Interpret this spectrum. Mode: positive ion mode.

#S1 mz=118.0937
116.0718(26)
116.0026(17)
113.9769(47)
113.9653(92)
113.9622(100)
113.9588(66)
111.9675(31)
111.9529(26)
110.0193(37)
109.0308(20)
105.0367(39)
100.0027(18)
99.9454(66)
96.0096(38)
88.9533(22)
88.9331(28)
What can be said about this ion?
No confident formula. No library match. It comes off at 1030 s.
